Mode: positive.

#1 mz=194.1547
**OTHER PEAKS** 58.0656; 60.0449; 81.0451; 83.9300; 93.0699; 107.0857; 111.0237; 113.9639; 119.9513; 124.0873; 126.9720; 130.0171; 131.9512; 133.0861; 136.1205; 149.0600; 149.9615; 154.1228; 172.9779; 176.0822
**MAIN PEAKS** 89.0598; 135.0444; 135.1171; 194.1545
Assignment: Tentative composition C12H20NO+. May be an in-source fragment. (p = 0.67). RT 6.4 min.
Fragment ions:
58.0656: C3H8N+
60.0449: C2H6NO+
93.0699: C7H9+
107.0857: C8H11+
135.1171: C10H15+
154.1228: C9H16NO+
194.1545: C12H20NO+ (precursor)

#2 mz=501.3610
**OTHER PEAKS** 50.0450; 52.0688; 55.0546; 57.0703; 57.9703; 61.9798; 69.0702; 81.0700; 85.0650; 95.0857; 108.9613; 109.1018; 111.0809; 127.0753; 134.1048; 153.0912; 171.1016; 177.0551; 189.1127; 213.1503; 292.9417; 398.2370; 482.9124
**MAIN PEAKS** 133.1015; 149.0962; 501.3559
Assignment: Formula candidates: C28H53O5S+ 0.74. The first would be C28H52O5S as [M+H]+. Assuming C28H53O5S+: fragment formulas: 189.1127 C9H17O4+, 177.0551 C10H9O3+, 171.1016 C9H15O3+, 153.0912 C9H13O2+, 149.0962 C10H13O+, 133.1015 C10H13+, 127.0753 C7H11O2+, 111.0809 C7H11O+, 109.1018 C8H13+, 95.0857 C7H11+, 85.0650 C5H9O+, 81.0700 C6H9+, 69.0702 C5H9+, 57.0703 C4H9+, 55.0546 C4H7+. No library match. RT 6.4 min.

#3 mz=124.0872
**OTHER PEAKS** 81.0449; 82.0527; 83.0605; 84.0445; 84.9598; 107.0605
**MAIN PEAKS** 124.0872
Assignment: Tentative composition C6H10N3+. (p = 0.60). RT 6.5 min.
Fragment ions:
81.0449: C4H5N2+
83.0605: C4H7N2+
107.0605: C6H7N2+
124.0872: C6H10N3+ (precursor)

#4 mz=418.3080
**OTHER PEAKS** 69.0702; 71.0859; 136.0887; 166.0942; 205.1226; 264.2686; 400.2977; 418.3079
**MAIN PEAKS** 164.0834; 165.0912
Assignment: Fragments with one fitting formula: 165.0912 C10H13O2+. Formula candidates: C22H45NO4P+ 0.59. The first would be C22H44NO4P as [M+H]+. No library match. RT 6.5 min.

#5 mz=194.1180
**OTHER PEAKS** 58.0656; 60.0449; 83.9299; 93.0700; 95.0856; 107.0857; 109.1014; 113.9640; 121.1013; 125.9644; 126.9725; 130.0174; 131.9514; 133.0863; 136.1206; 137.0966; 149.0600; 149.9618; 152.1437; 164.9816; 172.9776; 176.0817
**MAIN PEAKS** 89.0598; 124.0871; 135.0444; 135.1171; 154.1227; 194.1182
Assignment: Tentative composition C11H16NO2+. (p = 0.80). RT 6.4 min.
Chance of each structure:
0.30 (3-carboxyphenyl)methyl-trimethylazanium, C[N+](C)(C)Cc1cccc(C(=O)O)c1 as [M]+
0.17 (4-carboxyphenyl)methyl-trimethylazanium, C[N+](C)(C)Cc1ccc(C(=O)O)cc1 as [M]+
0.07 1,3-Benzodioxolylbutanamine, CCC(N)Cc1ccc2c(c1)OCO2 as [M+H]+
0.46 something else
Fragment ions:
58.0656: C3H8N+
60.0449: C2H6NO+
93.0700: C7H9+
107.0857: C8H11+
109.1014: C8H13+
135.0444: C8H7O2+
135.1171: C10H15+
149.0600: C9H9O2+
194.1182: C11H16NO2+ (precursor)

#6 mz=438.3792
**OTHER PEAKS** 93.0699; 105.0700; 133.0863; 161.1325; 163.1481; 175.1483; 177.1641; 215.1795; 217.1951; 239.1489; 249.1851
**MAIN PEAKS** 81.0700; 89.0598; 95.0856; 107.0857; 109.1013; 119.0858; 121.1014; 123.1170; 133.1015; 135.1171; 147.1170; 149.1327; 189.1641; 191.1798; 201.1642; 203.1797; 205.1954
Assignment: Likely formula C23H48O6 ([M+NH4]+, ion C23H52NO6+). Likely class: Organooxygen compounds. A better scan would help confirm this. (p = 0.91). RT 6.5 min.
Chance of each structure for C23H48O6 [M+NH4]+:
0.19 2-[2-[2-[2-(2-tridecoxyethoxy)ethoxy]ethoxy]ethoxy]ethanol, CCCCCCCCCCCCCOCCOCCOCCOCCOCCO
0.05 CCCCCCCCCCCC(C)OCCOCCOCCOCCOCCO (in silico)
0.76 something else
Fragment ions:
81.0700: C6H9+
93.0699: C7H9+
95.0856: C7H11+
105.0700: C8H9+
107.0857: C8H11+
109.1013: C8H13+
119.0858: C9H11+
121.1014: C9H13+
123.1170: C9H15+
133.1015: C10H13+
135.1171: C10H15+
147.1170: C11H15+
149.1327: C11H17+
161.1325: C12H17+
163.1481: C12H19+
175.1483: C13H19+
177.1641: C13H21+
189.1641: C14H21+
191.1798: C14H23+
201.1642: C15H21+
203.1797: C15H23+
205.1954: C15H25+
215.1795: C16H23+
217.1951: C16H25+
239.1489: C10H23O6+

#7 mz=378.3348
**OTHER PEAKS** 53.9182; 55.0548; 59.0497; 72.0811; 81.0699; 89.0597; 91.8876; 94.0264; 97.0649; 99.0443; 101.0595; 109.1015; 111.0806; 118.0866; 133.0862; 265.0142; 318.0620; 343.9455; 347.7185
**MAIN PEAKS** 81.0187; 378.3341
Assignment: Likely formula C22H45NO2 ([M+Na]+, ion C22H45NNaO2+). Likely class: Fatty Acyls. Another ion of the same compound would help confirm this. (p = 0.86). RT 6.5 min.
Fragment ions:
55.0548: C4H7+
59.0497: C3H7O+
72.0811: C4H10N+
81.0699: C6H9+
94.0264: C3H5NNaO+
97.0649: C6H9O+
99.0443: C5H7O2+
101.0595: C5H9O2+
109.1015: C8H13+
111.0806: C7H11O+
118.0866: C5H12NO2+
378.3341: C22H45NNaO2+ (precursor)

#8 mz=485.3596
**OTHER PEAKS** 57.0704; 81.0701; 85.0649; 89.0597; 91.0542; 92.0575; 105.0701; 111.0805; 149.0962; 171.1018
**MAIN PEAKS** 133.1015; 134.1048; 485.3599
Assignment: Likely formula C29H50O4 ([M+Na]+, ion C29H50NaO4+). Likely class: Prenol lipids. Another ion of the same compound would help confirm this. (p = 0.81). RT 6.4 min.
Fragment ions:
91.0542: C7H7+
111.0805: C7H11O+
133.1015: C10H13+
149.0962: C10H13O+
171.1018: C9H15O3+
485.3599: C29H50NaO4+ (precursor)

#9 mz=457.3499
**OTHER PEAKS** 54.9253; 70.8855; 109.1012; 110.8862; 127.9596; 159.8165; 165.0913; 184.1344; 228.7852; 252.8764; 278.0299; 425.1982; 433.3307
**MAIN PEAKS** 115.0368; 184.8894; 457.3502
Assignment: Fragments with one fitting formula: 165.0913 C10H13O2+, 109.1012 C8H13+. No confident formula. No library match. RT 6.4 min.

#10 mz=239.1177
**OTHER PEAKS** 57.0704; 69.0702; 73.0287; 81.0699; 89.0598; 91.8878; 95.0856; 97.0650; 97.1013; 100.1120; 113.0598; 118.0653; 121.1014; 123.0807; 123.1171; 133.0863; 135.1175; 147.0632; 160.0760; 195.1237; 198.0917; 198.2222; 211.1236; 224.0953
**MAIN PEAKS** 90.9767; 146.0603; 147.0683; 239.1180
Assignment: Tentative composition C15H15N2O+. The call may need more than this one scan. (p = 0.84). RT 6.4 min.
Fragment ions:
57.0704: C4H9+
69.0702: C5H9+
81.0699: C6H9+
95.0856: C7H11+
97.0650: C6H9O+
118.0653: C8H8N+
123.0807: C8H11O+
146.0603: C9H8NO+
147.0683: C9H9NO+•
160.0760: C10H10NO+
198.0917: C13H12NO+
211.1236: C14H15N2+
224.0953: C14H12N2O+•
239.1180: C15H15N2O+ (precursor)

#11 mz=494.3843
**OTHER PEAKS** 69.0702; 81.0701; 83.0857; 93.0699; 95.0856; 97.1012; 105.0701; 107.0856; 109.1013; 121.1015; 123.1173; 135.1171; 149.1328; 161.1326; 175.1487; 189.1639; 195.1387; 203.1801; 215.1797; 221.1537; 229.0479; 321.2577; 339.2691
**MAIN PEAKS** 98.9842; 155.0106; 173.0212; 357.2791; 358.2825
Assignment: Tentative composition C29H52NO5+. Much of the strong signal is not assigned to this ion. RT 6.5 min.

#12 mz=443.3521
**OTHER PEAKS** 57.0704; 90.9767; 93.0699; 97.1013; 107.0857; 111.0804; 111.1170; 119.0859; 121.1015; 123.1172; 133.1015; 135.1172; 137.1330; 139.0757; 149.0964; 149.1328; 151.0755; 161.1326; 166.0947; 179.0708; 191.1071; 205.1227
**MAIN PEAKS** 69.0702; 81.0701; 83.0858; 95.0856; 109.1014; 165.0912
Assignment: The ion is C29H47O3+. Likely class: Prenol lipids. A better scan would help confirm this. (p = 0.98). RT 6.5 min.
Fragment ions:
57.0704: C4H9+
69.0702: C5H9+
81.0701: C6H9+
83.0858: C6H11+
93.0699: C7H9+
95.0856: C7H11+
97.1013: C7H13+
107.0857: C8H11+
109.1014: C8H13+
111.0804: C7H11O+
111.1170: C8H15+
119.0859: C9H11+
121.1015: C9H13+
123.1172: C9H15+
133.1015: C10H13+
135.1172: C10H15+
137.1330: C10H17+
139.0757: C8H11O2+
149.0964: C10H13O+
149.1328: C11H17+
151.0755: C9H11O2+
161.1326: C12H17+
165.0912: C10H13O2+
179.0708: C10H11O3+
191.1071: C12H15O2+
205.1227: C13H17O2+

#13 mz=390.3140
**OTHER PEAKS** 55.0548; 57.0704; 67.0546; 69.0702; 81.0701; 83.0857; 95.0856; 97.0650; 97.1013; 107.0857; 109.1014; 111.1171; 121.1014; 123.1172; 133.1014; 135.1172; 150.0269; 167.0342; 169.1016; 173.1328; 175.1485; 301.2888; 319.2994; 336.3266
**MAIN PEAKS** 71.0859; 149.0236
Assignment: Fragments with one fitting formula: 109.1014 C8H13+, 97.1013 C7H13+, 95.0856 C7H11+, 83.0857 C6H11+, 81.0701 C6H9+, 71.0859 C5H11+, 69.0702 C5H9+, 57.0704 C4H9+. No confident formula. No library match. RT 6.5 min.

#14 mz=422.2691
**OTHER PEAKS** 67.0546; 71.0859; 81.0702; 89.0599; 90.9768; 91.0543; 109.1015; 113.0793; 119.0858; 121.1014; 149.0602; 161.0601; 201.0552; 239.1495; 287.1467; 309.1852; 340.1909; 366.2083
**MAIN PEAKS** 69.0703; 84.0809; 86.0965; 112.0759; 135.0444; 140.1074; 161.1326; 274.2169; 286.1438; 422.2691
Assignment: Likely formula C27H35NO3 ([M+H]+, ion C27H36NO3+). (p = 0.78). RT 6.5 min.
Chance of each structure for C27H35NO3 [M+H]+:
0.10 CC(C)=CCCC1=CCC(C=Cc2ccc3c(c2)OCO3)C(C(=O)N2CCCCC2)C1 (in silico)
0.90 something else
Fragment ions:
67.0546: C5H7+
69.0703: C5H9+
71.0859: C5H11+
81.0702: C6H9+
84.0809: C5H10N+
86.0965: C5H12N+
109.1015: C8H13+
112.0759: C6H10NO+
121.1014: C9H13+
135.0444: C8H7O2+
140.1074: C8H14NO+
149.0602: C9H9O2+
161.0601: C10H9O2+
161.1326: C12H17+
201.0552: C12H9O3+
274.2169: C18H28NO+
286.1438: C17H20NO3+
340.1909: C21H26NO3+
422.2691: C27H36NO3+ (precursor)

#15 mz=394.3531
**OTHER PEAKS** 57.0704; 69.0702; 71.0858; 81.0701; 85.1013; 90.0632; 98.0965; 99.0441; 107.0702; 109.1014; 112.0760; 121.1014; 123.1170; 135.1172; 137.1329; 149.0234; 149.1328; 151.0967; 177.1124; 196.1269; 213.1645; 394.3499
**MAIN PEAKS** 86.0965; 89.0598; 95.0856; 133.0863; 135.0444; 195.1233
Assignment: Tentative composition C21H48NO5+. (p = 0.58). RT 6.5 min.
Chance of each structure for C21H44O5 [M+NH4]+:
0.32 2-[2-[2-(2-tridecoxyethoxy)ethoxy]ethoxy]ethanol, CCCCCCCCCCCCCOCCOCCOCCOCCO
0.68 something else
Fragment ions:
57.0704: C4H9+
69.0702: C5H9+
71.0858: C5H11+
81.0701: C6H9+
85.1013: C6H13+
95.0856: C7H11+
99.0441: C5H7O2+
107.0702: C4H11O3+
109.1014: C8H13+
121.1014: C9H13+
123.1170: C9H15+
135.1172: C10H15+
137.1329: C10H17+
149.1328: C11H17+
151.0967: C6H15O4+
195.1233: C8H19O5+
394.3499: C21H48NO5+ (precursor)
